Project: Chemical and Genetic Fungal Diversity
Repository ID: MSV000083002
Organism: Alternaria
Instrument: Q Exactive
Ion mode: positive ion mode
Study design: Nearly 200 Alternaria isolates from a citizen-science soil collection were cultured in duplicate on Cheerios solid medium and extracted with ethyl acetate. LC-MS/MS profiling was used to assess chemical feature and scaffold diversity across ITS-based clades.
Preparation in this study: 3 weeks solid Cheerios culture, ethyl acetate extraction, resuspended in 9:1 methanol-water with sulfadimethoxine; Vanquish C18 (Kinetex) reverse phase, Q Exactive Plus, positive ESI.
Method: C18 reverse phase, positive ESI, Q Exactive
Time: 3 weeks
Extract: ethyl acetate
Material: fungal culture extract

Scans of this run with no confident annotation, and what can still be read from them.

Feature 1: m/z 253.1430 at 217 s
69.070:8[C5H9+] 81.070:7[C6H9+] 95.085:7[C7H11+] 105.070:9[C8H9+] 107.085:7[C8H11+] 119.085:15[C9H11+] 133.101:14[C10H13+] 147.117:7[C11H15+] 151.075:11[C9H11O2+] 157.101:8[C12H13+ loss of C2H8O4] 161.096:18[C11H13O+ loss of C3H8O3] 171.117:14[C13H15+ loss of CH6O4] 175.111:11[C12H15O+ loss of C2H6O3] 177.127:11[C12H17O+ loss of C2H4O3] 179.106:10[C11H15O2+ loss of C3H6O2] 189.127:15[C13H17O+ loss of CH2O2 + H2O] 191.106:11[C12H15O2+ loss of C2H6O2] 207.100:7[C12H15O3+ loss of C2H6O] 207.136:8 209.116:16[C12H17O3+ loss of C2H4O] 212.128:8 217.122:21[C14H17O2+ loss of 2 H2O] 220.073:8 235.096:100 235.131:21 235.168:13 236.099:9 253.145:7[C14H21O4+ precursor]
Annotation: The ion is C14H21O4+. Estimated probability 0.98.
Possible structures for C14H20O4 [M+H]+ (probability): CC1C(=O)OC2C1CCC1(C)COC(=O)C(C)C21 (19%); other (81%)

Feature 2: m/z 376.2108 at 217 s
81.070:1 86.096:1 109.101:1 135.104:1 145.101:1 146.096:1[C10H12N+] 160.112:1[C11H14N+] 161.120:4[C11H15N+•] 162.091:2[C10H12NO+] 174.127:1[C12H16N+] 175.086:1 202.159:1[C14H20N+] 203.081:1 221.092:1 244.168:1[C16H22NO+] 262.179:1 274.143:2[C16H20NO3+] 275.123:1 314.211:1[C20H28NO2+ loss of CH2O3] 320.148:1[C17H22NO5+ loss of C4H8] 330.206:21[C20H28NO3+ loss of CH2O2] 331.209:3 341.135:1 345.141:1 358.201:3[C21H28NO4+ loss of H2O] 359.146:6 359.193:1 376.211:100[C21H30NO5+ precursor]
Annotation: Tentative composition C21H30NO5+. Estimated probability 0.65.
Possible structures for C21H29NO5 [M+H]+ (probability): CCC1C2C(CCCN3C(C4CCC(=O)O4)CCC23)OC12C=C(C)C(=O)O2 (20%); other (80%)

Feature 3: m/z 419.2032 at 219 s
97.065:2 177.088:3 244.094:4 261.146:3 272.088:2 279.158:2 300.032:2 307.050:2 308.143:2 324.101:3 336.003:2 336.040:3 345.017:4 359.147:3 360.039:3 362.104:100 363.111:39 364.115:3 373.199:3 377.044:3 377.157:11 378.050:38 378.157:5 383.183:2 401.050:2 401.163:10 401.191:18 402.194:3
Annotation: The ion is C21H32NaO7+. A better scan would help confirm this.
